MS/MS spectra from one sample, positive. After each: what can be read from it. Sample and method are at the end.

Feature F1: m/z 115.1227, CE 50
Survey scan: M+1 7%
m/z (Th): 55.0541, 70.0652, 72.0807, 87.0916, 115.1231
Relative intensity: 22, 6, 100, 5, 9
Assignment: C6H15N2+; most likely C6H14N2 as [M+H]+. No structure assigned. RT = 12.0 min.
Peak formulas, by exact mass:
  115.1231 C6H15N2+ (precursor)
  87.0916 C4H11N2+ loss of C2H4
  72.0807 C4H10N+ loss of C2H5N
  70.0652 C4H8N+ loss of C2H7N
  55.0541 C4H7+ loss of C2H8N2
Structure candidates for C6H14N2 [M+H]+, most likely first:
  0.05 2,4,5-trimethylimidazolidine, CC1NC(C)C(C)N1
  0.04 2-methyl-1,3-diazepane, CC1NCCCCN1
  0.04 N'-ethenylbutane-1,4-diamine, C=CNCCCCN
  0.03 2-(aziridin-1-yl)-2-methylpropan-1-amine, CC(C)(CN)N1CC1
  0.84 none of these

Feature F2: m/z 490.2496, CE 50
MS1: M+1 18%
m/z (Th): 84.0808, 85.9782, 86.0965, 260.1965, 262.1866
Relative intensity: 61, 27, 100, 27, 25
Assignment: Ion formula probably C20H36N5O9+. RT = 12.1 min.
Peak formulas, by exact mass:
  262.1866 C10H24N5O3+
  260.1965 C12H26N3O3+
  86.0965 C5H12N+
  84.0808 C5H10N+

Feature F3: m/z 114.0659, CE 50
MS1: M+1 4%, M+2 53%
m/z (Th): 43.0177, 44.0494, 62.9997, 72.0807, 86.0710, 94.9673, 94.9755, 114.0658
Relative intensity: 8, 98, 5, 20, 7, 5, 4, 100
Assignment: [M+H]+ of C4H7N3O, probably Creatinine, CN1CC(=O)NC1=N. Class: Carboxylic acids and derivatives. RT = 12.1 min.
Peak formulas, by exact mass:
  114.0658 C4H8N3O+ (precursor)
  86.0710 C3H8N3+ loss of CO
  44.0494 C2H6N+ loss of C2H2N2O
  43.0177 C2H3O+ loss of C2H5N3
Structure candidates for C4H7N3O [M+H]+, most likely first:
  0.86 Creatinine, CN1CC(=O)NC1=N
  0.14 none of these

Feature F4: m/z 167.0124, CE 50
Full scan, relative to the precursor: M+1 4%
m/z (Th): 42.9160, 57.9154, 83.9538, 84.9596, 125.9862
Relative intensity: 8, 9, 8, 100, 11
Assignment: Reads as inorganic or metal-containing ion. RT = 12.1 min

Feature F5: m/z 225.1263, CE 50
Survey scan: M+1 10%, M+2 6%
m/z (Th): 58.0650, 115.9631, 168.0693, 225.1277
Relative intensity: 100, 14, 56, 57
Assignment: C8H21N2O3S+; most likely C8H20N2O3S as [M+H]+. No structure assigned. RT = 12.1 min.
Peak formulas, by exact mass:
  225.1277 C8H21N2O3S+ (precursor)
  168.0693 C5H14NO3S+ loss of C3H7N
  58.0650 C3H8N+ loss of C5H13NO3S

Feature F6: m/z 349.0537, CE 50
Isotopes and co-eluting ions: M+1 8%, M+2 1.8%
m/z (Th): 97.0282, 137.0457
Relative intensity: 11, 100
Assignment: [M+H]+ of C10H13N4O8P, probably Inosine-5'-monophosphate, O=c1nc[nH]c2c1ncn2C1OC(COP(=O)(O)O)C(O)C1O. Class: Purine nucleotides. RT = 12.1 min.
Peak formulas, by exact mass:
  137.0457 C5H5N4O+ (piece *n1cnc2c(=O)nc[nH]c21)
  97.0282 C5H5O2+
Structure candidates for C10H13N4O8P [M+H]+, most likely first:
  0.88 Inosine-5'-monophosphate, O=c1nc[nH]c2c1ncn2C1OC(COP(=O)(O)O)C(O)C1O
  0.12 none of these

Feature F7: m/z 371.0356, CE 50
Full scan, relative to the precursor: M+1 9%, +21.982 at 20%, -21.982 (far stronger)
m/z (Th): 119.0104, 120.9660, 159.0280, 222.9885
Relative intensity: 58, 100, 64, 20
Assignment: [M+Na]+ of C10H13N4O8P, probably Inosine-5'-monophosphate, O=c1nc[nH]c2c1ncn2C1OC(COP(=O)(O)O)C(O)C1O. Class: Purine nucleotides. RT = 12.0 min.
Peak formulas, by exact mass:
  222.9885 C6H5N2NaO4P+ loss of C4H8N2O4
  119.0104 C5H4NaO2+
Structure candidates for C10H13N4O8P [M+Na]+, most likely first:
  0.72 Inosine-5'-monophosphate, O=c1nc[nH]c2c1ncn2C1OC(COP(=O)(O)O)C(O)C1O
  0.28 none of these

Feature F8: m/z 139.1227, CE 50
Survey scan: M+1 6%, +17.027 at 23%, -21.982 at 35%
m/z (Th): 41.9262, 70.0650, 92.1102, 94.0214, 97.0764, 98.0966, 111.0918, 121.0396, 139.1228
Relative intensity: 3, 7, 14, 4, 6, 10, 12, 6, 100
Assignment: Composition C8H15N2+; not identified further. RT = 12.0 min.
Peak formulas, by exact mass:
  139.1228 C8H15N2+ (precursor)
  111.0918 C6H11N2+ loss of C2H4
  98.0966 C6H12N+ loss of C2H3N
  97.0764 C5H9N2+ loss of C3H6
  70.0650 C4H8N+ loss of C4H7N

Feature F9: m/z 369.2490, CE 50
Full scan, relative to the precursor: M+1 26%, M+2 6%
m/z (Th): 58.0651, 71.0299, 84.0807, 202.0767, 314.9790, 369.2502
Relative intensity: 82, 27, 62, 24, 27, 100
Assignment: Ion formula probably C18H33N4O4+. A better scan would help confirm this. RT = 12.1 min.
Peak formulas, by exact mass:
  369.2502 C18H33N4O4+ (precursor)
  202.0767 C16H10+•
  84.0807 C5H10N+
  58.0651 C3H8N+

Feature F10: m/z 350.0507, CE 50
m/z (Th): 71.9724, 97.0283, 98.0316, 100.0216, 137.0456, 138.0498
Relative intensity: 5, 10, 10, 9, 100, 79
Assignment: Tentative formulas, best first: C16H16NO4S2+ 0.87. Top candidate: [M+H]+ of C16H15NO4S2. Under C16H16NO4S2+: assigned ions: 100.0216 C4H6NS+, 97.0283 C5H5O2+. The spectrum may be mixed. RT = 12.0 min

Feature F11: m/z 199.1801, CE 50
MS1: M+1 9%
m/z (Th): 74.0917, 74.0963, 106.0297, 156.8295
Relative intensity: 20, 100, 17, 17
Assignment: C11H23N2O+; most likely C11H22N2O as [M+H]+. No structure assigned. RT = 12.1 min.
Peak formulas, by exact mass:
  74.0963 C4H12N+ loss of C7H11NO

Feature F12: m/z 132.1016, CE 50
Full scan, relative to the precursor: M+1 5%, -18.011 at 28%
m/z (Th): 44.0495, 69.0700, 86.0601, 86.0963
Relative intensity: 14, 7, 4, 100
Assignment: Likely Leucine, CC(C)CC(N)C(=O)O or a close isomer (C6H13NO2, [M+H]+). Class: Carboxylic acids and derivatives. RT = 12.1 min.
Peak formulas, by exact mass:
  86.0963 C5H12N+ loss of CH2O2
  86.0601 C4H8NO+ loss of C2H6O
  69.0700 C5H9+ loss of CH5NO2
  44.0495 C2H6N+ loss of C4H8O2
Structure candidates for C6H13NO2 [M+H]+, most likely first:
  0.83 Leucine, CC(C)CC(N)C(=O)O
  0.17 none of these

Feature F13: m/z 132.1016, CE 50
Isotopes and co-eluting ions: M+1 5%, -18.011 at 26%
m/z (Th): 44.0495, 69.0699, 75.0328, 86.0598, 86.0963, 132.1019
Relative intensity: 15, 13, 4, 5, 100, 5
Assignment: Likely Leucine, CC(C)CC(N)C(=O)O or a close isomer (C6H13NO2, [M+H]+). Class: Carboxylic acids and derivatives. RT = 12.0 min.
Peak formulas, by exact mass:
  132.1019 C6H14NO2+ (precursor)
  86.0963 C5H12N+ loss of CH2O2
  86.0598 C4H8NO+ loss of C2H6O
  69.0699 C5H9+ loss of CH5NO2
  44.0495 C2H6N+ loss of C4H8O2
Structure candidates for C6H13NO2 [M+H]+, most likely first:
  0.82 Leucine, CC(C)CC(N)C(=O)O
  0.18 none of these

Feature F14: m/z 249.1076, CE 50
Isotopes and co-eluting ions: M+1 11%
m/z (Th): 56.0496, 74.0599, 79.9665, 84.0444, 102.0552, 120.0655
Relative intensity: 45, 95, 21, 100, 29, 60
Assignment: [M+H]+ of C9H16N2O6, probably gamma-glutamylthreonine, CC(O)C(NC(=O)CCC(N)C(=O)O)C(=O)O. Class: Carboxylic acids and derivatives. RT = 12.0 min.
Peak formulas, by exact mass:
  120.0655 C4H10NO3+ (piece *NC(C(=O)O)C(C)O)
  102.0552 C4H8NO2+ (piece *CCC(N)C(=O)O)
  84.0444 C4H6NO+ loss of C5H11NO5
  74.0599 C3H8NO+ loss of C6H9NO5
  56.0496 C3H6N+ loss of C6H11NO6
Structure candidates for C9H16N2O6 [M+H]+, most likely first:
  0.75 gamma-glutamylthreonine, CC(O)C(NC(=O)CCC(N)C(=O)O)C(=O)O
  0.25 none of these

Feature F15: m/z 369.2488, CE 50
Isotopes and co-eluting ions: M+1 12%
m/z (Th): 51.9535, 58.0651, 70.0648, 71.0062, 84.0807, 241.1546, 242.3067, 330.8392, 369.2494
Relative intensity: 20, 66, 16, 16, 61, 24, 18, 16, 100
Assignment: Ion formula probably C18H33N4O4+. A better scan would help confirm this. RT = 12.0 min.
Peak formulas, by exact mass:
  369.2494 C18H33N4O4+ (precursor)
  241.1546 C12H21N2O3+ loss of C6H12N2O
  84.0807 C5H10N+
  70.0648 C4H8N+
  58.0651 C3H8N+

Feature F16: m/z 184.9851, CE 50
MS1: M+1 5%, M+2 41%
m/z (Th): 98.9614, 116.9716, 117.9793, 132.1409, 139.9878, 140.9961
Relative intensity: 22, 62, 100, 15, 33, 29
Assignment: Reads as inorganic or metal-containing ion. RT = 12.1 min

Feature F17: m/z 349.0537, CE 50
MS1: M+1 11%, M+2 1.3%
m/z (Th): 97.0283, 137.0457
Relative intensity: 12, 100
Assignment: [M+H]+ of C10H13N4O8P, probably Inosine-5'-monophosphate, O=c1nc[nH]c2c1ncn2C1OC(COP(=O)(O)O)C(O)C1O. Class: Purine nucleotides. RT = 12.0 min.
Peak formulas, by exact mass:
  137.0457 C5H5N4O+ (piece *n1cnc2c(=O)nc[nH]c21)
  97.0283 C5H5O2+
Structure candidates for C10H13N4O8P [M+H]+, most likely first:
  0.88 Inosine-5'-monophosphate, O=c1nc[nH]c2c1ncn2C1OC(COP(=O)(O)O)C(O)C1O
  0.12 none of these

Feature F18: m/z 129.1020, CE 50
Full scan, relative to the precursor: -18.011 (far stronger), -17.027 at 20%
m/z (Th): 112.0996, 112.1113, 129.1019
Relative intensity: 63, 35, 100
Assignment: C6H13N2O+; most likely C6H12N2O as [M+H]+. No structure assigned. RT = 12.0 min.
Structure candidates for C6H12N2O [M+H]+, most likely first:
  0.23 1-oxido-4-aza-1-azoniabicyclo[2.2.2]octane, [O-][N+]12CCN(CC1)CC2
  0.77 none of these

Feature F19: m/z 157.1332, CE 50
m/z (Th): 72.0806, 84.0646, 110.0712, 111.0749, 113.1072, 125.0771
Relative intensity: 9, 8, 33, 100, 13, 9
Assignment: Ion formula probably C8H17N2O+. A better scan would help confirm this. Much of the strong signal is not assigned to this ion. The spectrum may be mixed. RT = 12.0 min

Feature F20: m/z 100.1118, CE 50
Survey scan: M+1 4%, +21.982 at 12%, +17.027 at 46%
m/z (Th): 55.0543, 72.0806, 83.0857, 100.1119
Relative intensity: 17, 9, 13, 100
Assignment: C6H14N+; most likely C6H13N as [M+H]+. No structure assigned. Class: Organonitrogen compounds. RT = 12.0 min.
Peak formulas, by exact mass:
  100.1119 C6H14N+ (precursor)
  83.0857 C6H11+ loss of NH3
  72.0806 C4H10N+ loss of C2H4
  55.0543 C4H7+ loss of C2H7N
Structure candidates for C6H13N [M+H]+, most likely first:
  0.12 Cyclohexylamine, NC1CCCCC1
  0.04 2,2,3,3-tetramethylaziridine, CC1(C)NC1(C)C
  0.84 none of these

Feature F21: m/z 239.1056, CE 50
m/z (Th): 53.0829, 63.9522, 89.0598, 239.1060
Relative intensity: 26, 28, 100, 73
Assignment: Ion formula probably C8H19N2O4S+. The spectrum may be mixed. RT = 12.0 min.
Peak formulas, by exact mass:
  239.1060 C8H19N2O4S+ (precursor)
  89.0598 C4H9O2+ loss of C4H10N2O2S
Structure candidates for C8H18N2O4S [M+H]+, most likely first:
  0.13 4-(2-Hydroxyethyl)-1-piperazineethanesulfonic acid, O=S(=O)(O)CCN1CCN(CCO)CC1
  0.87 none of these

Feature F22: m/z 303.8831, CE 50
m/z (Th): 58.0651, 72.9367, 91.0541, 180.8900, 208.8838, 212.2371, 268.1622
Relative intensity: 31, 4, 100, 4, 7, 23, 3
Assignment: Fragments with one fitting formula: 91.0541 C7H7+, 58.0651 C3H8N+. Commonly read as 91.0541 (benzyl or tropylium), though other structures fit. The spectrum may be mixed. RT = 12.0 min

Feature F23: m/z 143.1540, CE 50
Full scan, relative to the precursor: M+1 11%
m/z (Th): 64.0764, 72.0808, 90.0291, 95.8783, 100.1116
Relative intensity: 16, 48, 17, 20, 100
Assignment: C8H19N2+; most likely C8H18N2 as [M+H]+. No structure assigned. RT = 12.1 min.
Peak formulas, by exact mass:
  100.1116 C6H14N+ loss of C2H5N
  72.0808 C4H10N+ loss of C4H9N

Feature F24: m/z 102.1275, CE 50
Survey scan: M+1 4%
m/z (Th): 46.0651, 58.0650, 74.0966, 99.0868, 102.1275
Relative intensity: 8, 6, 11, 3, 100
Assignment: [M+H]+ of C6H15N, probably Triethylamine, CCN(CC)CC. Class: Organonitrogen compounds. RT = 12.0 min.
Peak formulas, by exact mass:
  102.1275 C6H16N+ (precursor)
  74.0966 C4H12N+ loss of C2H4
  58.0650 C3H8N+ loss of C3H8
  46.0651 C2H8N+ loss of C4H8
Structure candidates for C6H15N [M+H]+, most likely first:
  0.71 Triethylamine, CCN(CC)CC
  0.29 none of these

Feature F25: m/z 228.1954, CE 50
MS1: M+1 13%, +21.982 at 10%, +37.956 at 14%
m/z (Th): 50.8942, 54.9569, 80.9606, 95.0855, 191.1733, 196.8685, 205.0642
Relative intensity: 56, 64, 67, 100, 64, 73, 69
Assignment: Composition C13H26NO2+; not identified further. Much of the strong signal is not assigned to this ion. RT = 12.0 min

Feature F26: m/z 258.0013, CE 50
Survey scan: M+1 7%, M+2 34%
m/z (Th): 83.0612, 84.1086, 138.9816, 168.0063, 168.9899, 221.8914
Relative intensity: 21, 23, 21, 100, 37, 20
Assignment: Tentative formulas, best first: C6H13NO4PS2+ 0.08. RT = 12.1 min

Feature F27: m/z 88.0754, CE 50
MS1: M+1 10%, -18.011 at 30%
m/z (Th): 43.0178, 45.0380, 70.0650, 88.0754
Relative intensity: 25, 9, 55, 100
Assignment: C4H10NO+; most likely C4H9NO as [M+H]+. No structure assigned. RT = 12.1 min.
Peak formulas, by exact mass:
  88.0754 C4H10NO+ (precursor)
  70.0650 C4H8N+ loss of H2O
  43.0178 C2H3O+ loss of C2H7N
Structure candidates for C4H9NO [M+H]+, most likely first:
  0.11 3-aminobut-3-en-2-ol, C=C(N)C(C)O
  0.06 2-(1-Aziridinyl)ethanol, OCCN1CC1
  0.04 (1-methylaziridin-2-yl)methanol, CN1CC1CO
  0.79 none of these

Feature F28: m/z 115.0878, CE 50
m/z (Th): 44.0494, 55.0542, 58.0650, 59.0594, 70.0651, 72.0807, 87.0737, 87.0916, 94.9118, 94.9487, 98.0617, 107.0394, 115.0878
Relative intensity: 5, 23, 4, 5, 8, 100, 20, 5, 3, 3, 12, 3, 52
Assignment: Fragments with one fitting formula: 72.0807 C4H10N+, 70.0651 C4H8N+, 55.0542 C4H7+. The spectrum may be mixed. RT = 12.1 min

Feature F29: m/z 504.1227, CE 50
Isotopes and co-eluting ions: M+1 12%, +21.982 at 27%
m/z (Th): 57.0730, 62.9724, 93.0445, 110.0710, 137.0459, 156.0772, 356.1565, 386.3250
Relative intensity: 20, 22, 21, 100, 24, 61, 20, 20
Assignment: Tentative formulas, best first: C16H23N7O10P+ 0.26. Fragments with one fitting formula: 137.0459 C5H5N4O+, 110.0710 C5H8N3+, 93.0445 C5H5N2+. Commonly read as 110.0710 (histidine immonium), though other structures fit. RT = 12.0 min

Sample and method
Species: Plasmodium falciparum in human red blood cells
MS platform: Thermo Orbitrap Exploris 240
Sample: strain: PfD7-GFP; material: red blood cells; health: infected; time: 8 h; treatment: vehicle (DMSO); chromatography: HILIC; Atlantis Premier BEH Z-HILIC (100 x 2.1mm, 1.7um)
Project: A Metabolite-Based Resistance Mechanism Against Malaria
